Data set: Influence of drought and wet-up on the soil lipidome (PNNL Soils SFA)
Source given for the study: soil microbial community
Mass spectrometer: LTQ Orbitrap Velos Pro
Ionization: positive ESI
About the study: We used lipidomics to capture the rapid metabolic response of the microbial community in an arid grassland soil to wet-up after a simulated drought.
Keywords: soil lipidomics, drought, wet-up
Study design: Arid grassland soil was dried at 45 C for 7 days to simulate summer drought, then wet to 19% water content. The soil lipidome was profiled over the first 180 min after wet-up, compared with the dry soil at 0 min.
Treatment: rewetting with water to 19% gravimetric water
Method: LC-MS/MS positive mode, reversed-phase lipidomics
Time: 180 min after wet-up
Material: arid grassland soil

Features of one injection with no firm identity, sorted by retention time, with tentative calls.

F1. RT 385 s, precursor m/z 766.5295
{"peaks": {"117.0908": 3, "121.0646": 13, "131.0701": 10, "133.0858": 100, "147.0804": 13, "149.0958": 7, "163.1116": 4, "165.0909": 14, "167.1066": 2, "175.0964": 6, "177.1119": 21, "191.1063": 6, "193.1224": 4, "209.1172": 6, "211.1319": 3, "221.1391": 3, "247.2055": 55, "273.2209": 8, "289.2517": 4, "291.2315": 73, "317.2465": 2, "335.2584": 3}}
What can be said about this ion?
Tentatively CCCCCCCCCc1ccc(OCCOCCOCCOCCOCCOCCOCCOCCOCCOCCOCCOCCO)cc1 or a related isomer (C39H72O13, [M+NH4]+). Class: Phenol ethers. Confidence 0.53.
Possible structures for C39H72O13 [M+NH4]+ (probability): CCCCCCCCCc1ccc(OCCOCCOCCOCCOCCOCCOCCOCCOCCOCCOCCOCCO)cc1, p=0.36; CCC(C)CCC(CC)c1ccc(OCCOCCOCCOCCOCCOCCOCCOCCOCCOCCOCCOCCO)cc1, p=0.04; CCCCCCC(C)(C)c1ccc(OCCOCCOCCOCCOCCOCCOCCOCCOCCOCCOCCOCCO)cc1, p=0.03; something else, p=0.57

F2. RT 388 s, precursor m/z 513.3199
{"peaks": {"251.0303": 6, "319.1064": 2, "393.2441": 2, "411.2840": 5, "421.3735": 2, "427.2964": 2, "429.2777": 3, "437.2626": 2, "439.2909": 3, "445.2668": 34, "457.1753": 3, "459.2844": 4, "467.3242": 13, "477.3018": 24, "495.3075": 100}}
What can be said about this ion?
C31H45O6+; most likely C31H44O6 as [M+H]+. No structure assigned. A better scan would help confirm this. Confidence 0.81.
Possible structures for C31H44O6 [M+H]+ (probability): CC(C)=CCC12OC3(O)C(CC=C(C)C)(CC(CC=C(C)C=O)C(C)(C)C3(C(=O)CC(C)C)C1=O)C2=O, p=0.13; something else, p=0.87

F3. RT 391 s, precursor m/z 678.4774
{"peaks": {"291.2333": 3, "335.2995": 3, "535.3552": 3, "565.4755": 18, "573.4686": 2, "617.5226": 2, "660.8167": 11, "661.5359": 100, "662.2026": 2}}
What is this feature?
Composition C35H68NO11+; not identified further. A better scan would help confirm this. Much of the strong signal is not assigned to this ion.

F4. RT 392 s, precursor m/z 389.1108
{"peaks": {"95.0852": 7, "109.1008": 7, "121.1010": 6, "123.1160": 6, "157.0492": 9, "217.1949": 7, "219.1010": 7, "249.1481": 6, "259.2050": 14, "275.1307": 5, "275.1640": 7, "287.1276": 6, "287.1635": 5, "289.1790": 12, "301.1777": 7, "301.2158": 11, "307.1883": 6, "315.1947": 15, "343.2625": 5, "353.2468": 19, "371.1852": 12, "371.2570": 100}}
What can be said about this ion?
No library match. No confident formula. By mass alone: 157.0492 C7H9O4+, 123.1160 C9H15+, 121.1010 C9H13+, 109.1008 C8H13+, 95.0852 C7H11+.

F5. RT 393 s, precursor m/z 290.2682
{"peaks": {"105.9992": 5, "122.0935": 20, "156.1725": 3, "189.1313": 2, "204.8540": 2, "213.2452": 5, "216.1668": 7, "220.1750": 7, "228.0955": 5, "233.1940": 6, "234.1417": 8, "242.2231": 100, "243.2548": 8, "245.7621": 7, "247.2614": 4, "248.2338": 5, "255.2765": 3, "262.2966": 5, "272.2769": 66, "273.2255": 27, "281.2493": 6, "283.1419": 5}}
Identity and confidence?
Ion formula probably C16H36NO3+. Much of the strong signal is not assigned to this ion.

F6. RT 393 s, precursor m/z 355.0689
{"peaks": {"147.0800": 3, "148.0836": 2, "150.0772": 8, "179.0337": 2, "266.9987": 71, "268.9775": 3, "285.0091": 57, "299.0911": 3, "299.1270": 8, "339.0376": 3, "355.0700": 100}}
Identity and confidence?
Likely siloxane background ion. Confidence 0.95.

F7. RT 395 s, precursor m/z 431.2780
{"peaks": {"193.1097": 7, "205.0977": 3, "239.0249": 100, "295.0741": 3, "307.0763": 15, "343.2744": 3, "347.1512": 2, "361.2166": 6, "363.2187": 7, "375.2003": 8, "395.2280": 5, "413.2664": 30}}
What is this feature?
Ion formula probably C26H39O5+. A better scan would help confirm this. Much of the strong signal is not assigned to this ion.

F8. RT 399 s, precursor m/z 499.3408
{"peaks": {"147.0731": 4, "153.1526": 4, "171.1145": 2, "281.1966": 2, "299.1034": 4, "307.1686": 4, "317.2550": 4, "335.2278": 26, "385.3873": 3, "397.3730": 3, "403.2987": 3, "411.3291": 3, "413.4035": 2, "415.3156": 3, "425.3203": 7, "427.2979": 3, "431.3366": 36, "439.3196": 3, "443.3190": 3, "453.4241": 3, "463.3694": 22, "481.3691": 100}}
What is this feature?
Ion formula probably C31H47O5+. A better scan would help confirm this. Much of the strong signal is not assigned to this ion.

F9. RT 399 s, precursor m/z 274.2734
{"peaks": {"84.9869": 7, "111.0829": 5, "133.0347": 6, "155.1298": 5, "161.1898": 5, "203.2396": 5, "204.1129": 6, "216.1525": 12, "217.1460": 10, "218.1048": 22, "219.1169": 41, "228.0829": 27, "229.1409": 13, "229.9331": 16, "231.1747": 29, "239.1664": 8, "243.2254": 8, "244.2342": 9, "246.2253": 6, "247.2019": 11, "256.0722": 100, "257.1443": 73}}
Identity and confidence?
Ion formula probably C16H36NO2+. Much of the strong signal is not assigned to this ion.

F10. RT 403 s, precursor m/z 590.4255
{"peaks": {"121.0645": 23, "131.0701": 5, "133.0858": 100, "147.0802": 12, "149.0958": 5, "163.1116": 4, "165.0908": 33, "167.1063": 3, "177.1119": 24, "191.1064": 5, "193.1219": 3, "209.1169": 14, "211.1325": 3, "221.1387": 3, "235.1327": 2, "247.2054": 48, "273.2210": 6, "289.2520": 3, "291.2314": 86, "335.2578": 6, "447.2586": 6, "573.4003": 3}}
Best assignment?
Tentatively CCCCCCCCCc1ccc(OCCOCCOCCOCCOCCOCCOCCOCCO)cc1 or a related isomer (C31H56O9, [M+NH4]+). Confidence 0.52.
Possible structures for C31H56O9 [M+NH4]+ (probability): CCCCCCCCCc1ccc(OCCOCCOCCOCCOCCOCCOCCOCCO)cc1, p=0.32; CCCCCCC(C)(C)c1ccc(OCCOCCOCCOCCOCCOCCOCCOCCO)cc1, p=0.06; CCC(C)CCC(CC)c1ccc(OCCOCCOCCOCCOCCOCCOCCOCCO)cc1, p=0.04; CCCCC(CCCC)c1ccc(OCCOCCOCCOCCOCCOCCOCCOCCO)cc1, p=0.04; CCCCCC(C)(CC)c1ccc(OCCOCCOCCOCCOCCOCCOCCOCCO)cc1, p=0.03; something else, p=0.51

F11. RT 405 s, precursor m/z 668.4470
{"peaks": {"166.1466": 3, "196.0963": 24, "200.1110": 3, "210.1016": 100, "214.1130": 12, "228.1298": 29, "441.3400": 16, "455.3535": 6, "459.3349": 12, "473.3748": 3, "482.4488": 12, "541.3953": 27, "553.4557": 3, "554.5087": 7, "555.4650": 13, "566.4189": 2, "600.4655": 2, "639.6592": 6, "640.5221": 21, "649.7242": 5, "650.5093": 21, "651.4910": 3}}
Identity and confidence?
Tentatively CCC(C)C1C(=O)OC(C(C)C)C(=O)N(C)C(CC(C)C)C(=O)OC(C(C)C)C(=O)N(C)C(C(C)C)C(=O)OC(C(C)C)C(=O)N1C or a related isomer (C35H61N3O9, [M+H]+). Class: Peptidomimetics. A better scan would help confirm this. Confidence 0.52.
Possible structures for C35H61N3O9 [M+H]+ (probability): Enniatin A1, CCC(C)C1C(=O)OC(C(C)C)C(=O)N(C)C(C(C)CC)C(=O)OC(C(C)C)C(=O)N(C)C(C(C)C)C(=O)OC(C(C)C)C(=O)N1C, p=0.30; CCC(C)C1C(=O)OC(C(C)C)C(=O)N(C)C(CC(C)C)C(=O)OC(C(C)C)C(=O)N(C)C(C(C)C)C(=O)OC(C(C)C)C(=O)N1C, p=0.06; Enniatin E, CCC(C)C1C(=O)OC(C(C)C)C(=O)N(C)C(C(C)C)C(=O)OC(C(C)C)C(=O)N(C)C(CC(C)C)C(=O)OC(C(C)C)C(=O)N1C, p=0.03; CCC(C)C1C(=O)OC(C(C)C)C(=O)N(C)C(C(C)C)C(=O)OC(C(C)C)C(=O)N(C)C(C(C)C)C(=O)OC(CC(C)C)C(=O)N1C, p=0.03; something else, p=0.58

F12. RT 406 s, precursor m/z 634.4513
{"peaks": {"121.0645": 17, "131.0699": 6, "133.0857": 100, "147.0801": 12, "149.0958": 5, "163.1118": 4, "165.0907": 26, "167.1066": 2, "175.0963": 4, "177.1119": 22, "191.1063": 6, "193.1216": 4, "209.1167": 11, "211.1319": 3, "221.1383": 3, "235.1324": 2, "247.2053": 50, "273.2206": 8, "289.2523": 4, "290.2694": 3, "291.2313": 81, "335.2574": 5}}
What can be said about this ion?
Tentatively Nonoxynol-9, CCCCCCCCCc1ccc(OCCOCCOCCOCCOCCOCCOCCOCCOCCO)cc1 (C33H60O10, [M+NH4]+). Confidence 0.52.
Possible structures for C33H60O10 [M+NH4]+ (probability): Nonoxynol-9, CCCCCCCCCc1ccc(OCCOCCOCCOCCOCCOCCOCCOCCOCCO)cc1, p=0.52; CCC(C)CCC(CC)c1ccc(OCCOCCOCCOCCOCCOCCOCCOCCOCCO)cc1, p=0.07; CCC(C)CC(C)(CC)c1ccc(OCCOCCOCCOCCOCCOCCOCCOCCOCCO)cc1, p=0.06; CCCCCCC(C)(C)c1ccc(OCCOCCOCCOCCOCCOCCOCCOCCOCCO)cc1, p=0.05; something else, p=0.30

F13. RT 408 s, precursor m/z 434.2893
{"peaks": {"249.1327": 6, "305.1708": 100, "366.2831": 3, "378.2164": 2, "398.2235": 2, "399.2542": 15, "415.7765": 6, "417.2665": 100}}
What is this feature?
Ion formula probably C25H40NO5+. A better scan would help confirm this.

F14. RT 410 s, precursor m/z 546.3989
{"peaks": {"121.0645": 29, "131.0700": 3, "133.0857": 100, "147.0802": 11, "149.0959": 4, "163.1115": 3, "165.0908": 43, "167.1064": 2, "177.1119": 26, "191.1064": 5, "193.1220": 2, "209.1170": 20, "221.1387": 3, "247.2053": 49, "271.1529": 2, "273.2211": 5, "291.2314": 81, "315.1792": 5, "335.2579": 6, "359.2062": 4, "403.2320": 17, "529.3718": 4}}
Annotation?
Tentatively CCCCCCCCCc1ccc(OCCOCCOCCOCCOCCOCCOCCO)cc1 or a related isomer (C29H52O8, [M+NH4]+). Confidence 0.51.
Possible structures for C29H52O8 [M+NH4]+ (probability): CCCCCCCCCc1ccc(OCCOCCOCCOCCOCCOCCOCCO)cc1, p=0.21; CCCCCCC(C)(C)c1ccc(OCCOCCOCCOCCOCCOCCOCCO)cc1, p=0.17; something else, p=0.62

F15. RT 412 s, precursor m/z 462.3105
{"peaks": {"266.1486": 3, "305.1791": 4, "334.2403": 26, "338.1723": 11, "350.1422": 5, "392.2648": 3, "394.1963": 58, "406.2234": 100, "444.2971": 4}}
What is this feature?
Composition C29H40N3O2+; not identified further. A better scan would help confirm this. Much of the strong signal is not assigned to this ion.
